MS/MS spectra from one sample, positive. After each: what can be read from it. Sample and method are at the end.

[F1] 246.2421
60.967:0.01 61.054:0.01
81.064:0.01 95.029:0.01
101.119:0.01 102.092:0.04(C5H12NO+)
104.070:0.01 106.086:0.12(C4H12NO2+)
107.088:0.01 109.100:0.01
120.082:0.01 122.966:0.01
136.071:0.01 137.014:0.01
137.091:0.01 141.045:0.01
144.080:0.01 150.100:0.01
154.075:0.01 155.079:0.01
156.089:0.01 157.014:0.01
157.101:0.01 164.088:0.01
175.130:0.01 184.205:0.03(C12H26N+ loss of C2H6O2)
187.051:0.01 188.060:0.01
202.217:0.05(C12H28NO+ loss of C2H4O) 203.219:0.02
219.067:0.01 228.231:0.22(C14H30NO+ loss of H2O)
229.234:0.04 230.240:0.01
237.932:0.01 246.241:1.00(precursor)
Identity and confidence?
Tentative composition C14H32NO2+. A better scan would help confirm this. (p = 0.83). RT 1.8 min.
Ranked candidates for C14H28O2 [M+NH4]+: Myristic acid, CCCCCCCCCCCCCC(=O)O: 13%; none of these: 87%

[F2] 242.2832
46.898:0.03 91.054:0.03
94.074:0.04 100.111:0.26(C6H14N+)
107.050:0.03 120.074:0.03
123.123:0.02 125.013:0.03
128.070:0.02 128.142:0.06(C8H18N+)
130.158:0.07(C8H20N+) 131.159:0.02
135.118:0.02 142.159:1.00(C9H20N+)
142.188:0.03 143.161:0.10
143.995:0.03 149.137:0.03
157.103:0.04 159.083:0.03
161.136:0.03 168.066:0.02
171.082:0.03 175.085:0.04
184.204:0.23 185.093:0.02
185.207:0.06 186.065:0.03
186.219:0.29 187.223:0.09
187.905:0.03 189.049:0.03
193.010:0.03 196.166:0.02
217.030:0.02 242.283:0.67(precursor)
Identity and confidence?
[M]+ of C16H36N; best candidate, uncertain: Tetrabutylammonium, CCCC[N+](CCCC)(CCCC)CCCC. Likely class: Organonitrogen compounds. A better scan would help confirm this. (p = 0.57). RT 1.9 min.
Ranked candidates for C16H36N [M]+: Tetrabutylammonium, CCCC[N+](CCCC)(CCCC)CCCC: 57%; tributyl(2-methylpropyl)azanium, CCCC[N+](CCCC)(CCCC)CC(C)C: 6%; dibutyl-bis(2-methylpropyl)azanium, CCCC[N+](CCCC)(CC(C)C)CC(C)C: 4%; dibutyl-ethyl-hexylazanium, CCCCCC[N+](CC)(CCCC)CCCC: 3%; none of these: 30%

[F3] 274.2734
75.040:0.01 102.090:0.03(C5H12NO+)
106.086:0.08(C4H12NO2+) 109.099:0.01
135.115:0.01 139.076:0.01
149.134:0.01(C11H17+) 151.147:0.02
159.089:0.01 167.143:0.01
175.149:0.01 177.087:0.01
181.072:0.01 182.130:0.01
187.140:0.01 187.178:0.01
195.137:0.01 196.139:0.01
198.234:0.01 210.222:0.01
212.234:0.03 213.247:0.01
230.247:0.05(C14H32NO+ loss of C2H4O) 231.141:0.01
243.210:0.01 247.121:0.01
254.244:0.01 255.254:0.01
256.262:0.20(C16H34NO+ loss of H2O) 257.264:0.06
274.273:1.00(precursor)
Identity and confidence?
[M+H]+ of C16H35NO2; a weak lead is Lauryldiethanolamine, CCCCCCCCCCCCN(CCO)CCO or something close to it. (p = 0.66). RT 2.0 min.
Ranked candidates: Lauryldiethanolamine, CCCCCCCCCCCCN(CCO)CCO as [M+H]+: 33%; Palmitic acid, CCCCCCCCCCCCCCCC(=O)O as [M+NH4]+: 3%; none of these: 64%

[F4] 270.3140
93.072:0.02 97.067:0.02
100.040:0.02 102.131:0.02
107.089:0.02 109.930:0.02
110.103:0.02 114.127:0.02(C7H16N+)
123.083:0.02 128.057:0.02
143.083:0.02 149.094:0.02
152.126:0.02 157.065:0.02
158.188:0.02 174.101:0.02
177.117:0.02 178.064:0.02
178.126:0.02 179.085:0.02
186.174:0.02 186.221:0.35(C12H28N+ loss of C6H12)
187.224:0.03 194.102:0.02
196.082:0.02 199.111:0.02
201.090:0.02 202.087:0.02
211.114:0.05 211.140:0.03
212.115:0.02 228.147:0.02
230.166:0.02 235.169:0.02
256.274:0.02 270.314:1.00(precursor)
Identity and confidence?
Tentative composition C18H40N+. Likely class: Organonitrogen compounds. (p = 0.71). RT 2.2 min.

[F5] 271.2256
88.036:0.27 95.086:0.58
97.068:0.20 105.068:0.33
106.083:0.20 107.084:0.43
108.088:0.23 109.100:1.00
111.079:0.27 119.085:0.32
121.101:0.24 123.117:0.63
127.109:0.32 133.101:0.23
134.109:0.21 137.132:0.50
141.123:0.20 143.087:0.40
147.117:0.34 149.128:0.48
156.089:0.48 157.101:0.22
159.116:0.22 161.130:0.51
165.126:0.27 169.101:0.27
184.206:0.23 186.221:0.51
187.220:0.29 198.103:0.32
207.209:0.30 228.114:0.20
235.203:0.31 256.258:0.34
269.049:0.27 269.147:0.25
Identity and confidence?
Mass differences fit 2 H2O to 235.203, CH2O2 + H2O to 207.209. Ranked ion formulas (unconfirmed): C16H31O3+ (score 0.44, explains 52%). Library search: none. RT 2.4 min.

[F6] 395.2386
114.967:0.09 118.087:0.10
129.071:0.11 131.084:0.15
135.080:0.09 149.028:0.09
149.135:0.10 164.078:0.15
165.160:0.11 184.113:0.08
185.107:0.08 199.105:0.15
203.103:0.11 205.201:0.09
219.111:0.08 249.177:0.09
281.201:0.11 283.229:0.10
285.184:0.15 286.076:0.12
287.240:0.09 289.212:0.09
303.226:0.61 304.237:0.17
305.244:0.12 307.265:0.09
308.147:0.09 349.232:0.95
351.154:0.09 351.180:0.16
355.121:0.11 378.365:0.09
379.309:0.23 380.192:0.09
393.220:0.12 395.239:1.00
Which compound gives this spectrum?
Mass differences fit CH2O2 to 349.232. By mass alone: 118.087 C5H12NO2+. Ranked ion formulas (unconfirmed): C17H35N2O8+ (score 0.15, explains 74%). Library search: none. RT 2.5 min.

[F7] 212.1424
92.049:0.03 93.057:0.07
97.061:0.03 98.062:0.03
99.067:0.04 103.053:0.06(C8H7+)
106.064:0.03 107.083:0.04
109.015:0.03 111.010:0.03
112.905:0.03 114.091:0.07
118.064:0.04(C8H8N+ loss of C7H10) 119.071:0.05
120.080:1.00(C8H10N+ loss of C7H8) 121.082:0.15
122.090:0.03 128.066:0.03
134.094:0.06 135.103:0.22
138.122:0.03 142.122:0.03
152.061:0.07 153.068:0.05(C12H9+ loss of C3H9N)
154.073:0.03 167.150:0.05
168.079:0.09(C12H10N+ loss of C3H8) 169.088:0.20
170.096:0.34(C12H12N+ loss of C3H6) 171.100:0.07
180.081:0.05 183.148:0.03
194.092:0.03 197.116:0.03
210.127:0.03 212.142:0.80(precursor)
Annotation?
[M+H]+ of C15H17N; best candidate, uncertain: N-phenyl-4-propan-2-ylaniline, CC(C)c1ccc(Nc2ccccc2)cc1. Likely class: Benzene and substituted derivatives. (p = 0.63). RT 2.6 min.
Ranked candidates for C15H17N [M+H]+: N-phenyl-4-propan-2-ylaniline, CC(C)c1ccc(Nc2ccccc2)cc1: 63%; none of these: 37%

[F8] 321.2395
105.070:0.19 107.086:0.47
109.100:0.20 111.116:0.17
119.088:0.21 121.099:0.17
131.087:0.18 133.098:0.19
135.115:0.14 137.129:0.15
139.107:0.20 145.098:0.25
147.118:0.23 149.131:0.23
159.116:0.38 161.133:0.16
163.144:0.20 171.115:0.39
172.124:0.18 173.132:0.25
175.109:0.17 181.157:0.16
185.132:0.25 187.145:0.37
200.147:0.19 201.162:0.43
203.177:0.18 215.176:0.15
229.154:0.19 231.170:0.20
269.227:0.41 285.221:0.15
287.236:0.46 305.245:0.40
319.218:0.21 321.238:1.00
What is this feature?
Mass differences fit 2 H2O to 285.221. By mass alone: 111.116 C8H15+. Ranked ion formulas (unconfirmed): C18H34NaO3+ (score 0.10, explains 83%). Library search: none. RT 2.6 min.

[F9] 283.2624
93.067:0.24 95.085:0.63(C7H11+)
97.064:0.35(C6H9O+) 103.056:0.14
105.071:0.18(C8H9+) 107.085:0.78(C8H11+)
109.101:0.74(C8H13+) 111.081:0.31(C7H11O+)
113.030:0.14 121.101:0.95(C9H13+)
122.108:0.29 123.115:0.15(C9H15+)
125.095:0.50(C8H13O+) 135.117:1.00(C10H15+)
136.118:0.22 137.134:0.22(C10H17+)
139.111:0.29(C9H15O+) 145.100:0.14
147.120:0.14 149.132:0.62(C11H17+)
150.027:0.18 153.130:0.19
159.074:0.23 163.147:0.18
164.157:0.19 167.144:0.21(C11H19O+)
177.163:0.29 181.155:0.20
187.073:0.15 191.178:0.24
199.148:0.16 213.124:0.39
229.126:0.15 243.161:0.20
245.185:0.18 247.241:0.19(C18H31+ loss of 2 H2O)
What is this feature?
A weak lead: FA 18:1, C18H34O2, [M+H]+. (p = 0.58). RT 2.6 min.

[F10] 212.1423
91.050:0.03 92.049:0.04
92.070:0.03 103.060:0.11
105.038:0.04 105.064:0.05
107.086:0.04(C8H11+) 112.112:0.03
115.054:0.09(C9H7+ loss of C6H11N) 116.046:0.03
119.070:0.06 120.080:1.00(C8H10N+ loss of C7H8)
121.084:0.10 123.116:0.03
128.057:0.03 134.098:0.07(C9H12N+ loss of C6H6)
135.101:0.14 138.124:0.08
145.094:0.04 151.093:0.03
152.058:0.08 153.068:0.08(C12H9+ loss of C3H9N)
153.073:0.06 154.078:0.07
166.994:0.04 168.078:0.16
169.087:0.26 170.095:0.50(C12H12N+ loss of C3H6)
171.098:0.03 182.082:0.04
183.145:0.04 195.098:0.05
196.113:0.04(C14H14N+ loss of CH4) 198.120:0.03
210.132:0.05 212.141:0.70(precursor)
Annotation?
[M+H]+ of C15H17N; best candidate, uncertain: N-phenyl-4-propan-2-ylaniline, CC(C)c1ccc(Nc2ccccc2)cc1. Likely class: Benzene and substituted derivatives. (p = 0.63). RT 2.7 min.
Ranked candidates for C15H17N [M+H]+: N-phenyl-4-propan-2-ylaniline, CC(C)c1ccc(Nc2ccccc2)cc1: 63%; none of these: 37%

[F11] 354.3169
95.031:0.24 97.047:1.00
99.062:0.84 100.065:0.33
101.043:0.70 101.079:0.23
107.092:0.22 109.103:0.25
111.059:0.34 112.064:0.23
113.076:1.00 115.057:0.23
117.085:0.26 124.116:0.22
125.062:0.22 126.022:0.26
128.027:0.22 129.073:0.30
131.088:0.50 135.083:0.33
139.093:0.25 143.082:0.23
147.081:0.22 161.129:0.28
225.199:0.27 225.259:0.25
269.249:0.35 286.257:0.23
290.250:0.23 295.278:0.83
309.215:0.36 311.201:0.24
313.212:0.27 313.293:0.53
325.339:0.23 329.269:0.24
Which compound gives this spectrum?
Mass differences fit C5H8 to 286.257. By mass alone: 109.103 C8H13+. Formula: undetermined. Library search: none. RT 2.7 min.

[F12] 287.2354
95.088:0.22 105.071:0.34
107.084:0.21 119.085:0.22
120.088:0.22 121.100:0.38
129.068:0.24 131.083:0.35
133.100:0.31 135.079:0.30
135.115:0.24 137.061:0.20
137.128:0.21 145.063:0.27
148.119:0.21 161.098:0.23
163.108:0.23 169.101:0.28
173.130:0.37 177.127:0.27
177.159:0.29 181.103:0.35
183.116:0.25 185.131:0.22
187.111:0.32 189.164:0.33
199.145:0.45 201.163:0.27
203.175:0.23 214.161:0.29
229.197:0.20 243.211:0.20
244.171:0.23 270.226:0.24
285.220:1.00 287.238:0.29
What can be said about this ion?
Tentative composition C20H31O+. RT 2.8 min.

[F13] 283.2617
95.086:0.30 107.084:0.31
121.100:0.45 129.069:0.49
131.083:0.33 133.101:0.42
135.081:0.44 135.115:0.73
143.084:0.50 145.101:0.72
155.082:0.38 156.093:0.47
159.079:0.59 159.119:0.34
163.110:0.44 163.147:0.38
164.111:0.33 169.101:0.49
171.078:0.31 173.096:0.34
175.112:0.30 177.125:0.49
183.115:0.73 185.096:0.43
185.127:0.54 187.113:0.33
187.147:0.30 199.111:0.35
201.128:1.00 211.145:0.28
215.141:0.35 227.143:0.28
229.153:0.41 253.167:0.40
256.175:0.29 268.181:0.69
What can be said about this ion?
Tentative composition C18H35O2+. A better scan would help confirm this. Much of the strong signal is not assigned to this ion. RT 2.8 min.

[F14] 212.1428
92.045:0.05 93.057:0.05
98.062:0.05 103.055:0.11(C8H7+)
107.060:0.05 107.085:0.06(C8H11+)
111.041:0.05 117.072:0.06(C9H9+ loss of C6H9N)
118.060:0.05 120.080:1.00(C8H10N+ loss of C7H8)
121.082:0.06 123.118:0.06(C9H15+ loss of C6H3N)
128.061:0.06 134.100:0.07
135.101:0.10 137.103:0.06
137.832:0.07 144.133:0.06
150.064:0.05 150.120:0.06
151.037:0.05 152.062:0.09
153.066:0.08 154.072:0.09
167.092:0.07 168.080:0.16(C12H10N+ loss of C3H8)
169.087:0.23 170.095:0.33(C12H12N+ loss of C3H6)
171.101:0.07 183.148:0.12
192.062:0.07 194.094:0.06
196.105:0.06 198.119:0.05
199.869:0.05 212.141:0.55(precursor)
Which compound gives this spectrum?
C15H18N+; most likely C15H17N as [M+H]+. No structure assigned. (p = 0.85). RT 2.8 min.

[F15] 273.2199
95.083:0.07 105.071:0.06(C8H9+)
107.085:0.07(C8H11+) 109.066:0.06(C7H9O+)
119.085:0.06(C9H11+) 121.099:0.09
128.064:0.09 131.085:0.09(C10H11+)
133.100:0.07(C10H13+) 143.085:0.08(C11H11+)
145.101:0.07(C11H13+) 147.079:0.19(C10H11O+)
148.081:0.08 154.079:0.09
155.085:0.16 156.091:0.11
157.099:0.11 161.095:0.12(C11H13O+)
161.130:0.09 169.101:0.14
171.117:0.10(C13H15+) 177.164:0.15(C13H21+ loss of C6H8O)
183.114:0.15 184.120:0.06
185.132:0.06(C14H17+ loss of C5H12O) 189.126:0.13(C13H17O+ loss of C6H12)
195.116:0.07 197.131:0.13
199.146:0.07 203.142:0.83(C14H19O+ loss of C5H10)
204.146:0.21 211.148:0.07(C16H19+ loss of C3H10O)
258.197:0.15 259.201:0.06
271.203:0.21 273.220:1.00(precursor)
Which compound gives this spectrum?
Composition C19H29O+; not identified further. A better scan would help confirm this. (p = 0.97). RT 2.8 min.

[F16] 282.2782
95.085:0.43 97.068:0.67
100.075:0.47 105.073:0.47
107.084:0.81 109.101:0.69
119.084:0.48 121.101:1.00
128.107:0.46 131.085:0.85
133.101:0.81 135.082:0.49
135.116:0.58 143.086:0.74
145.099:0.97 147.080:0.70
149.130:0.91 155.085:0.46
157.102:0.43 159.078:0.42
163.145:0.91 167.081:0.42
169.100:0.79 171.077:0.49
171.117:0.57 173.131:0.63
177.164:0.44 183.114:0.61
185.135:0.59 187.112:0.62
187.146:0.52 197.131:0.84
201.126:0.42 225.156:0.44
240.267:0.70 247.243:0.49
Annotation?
Tentative composition C18H36NO+. Much of the strong signal is not assigned to this ion. RT 2.9 min.

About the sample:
MS platform: maXis
Run type: blank
Study: Cave Bacteria Metabolic Profiling
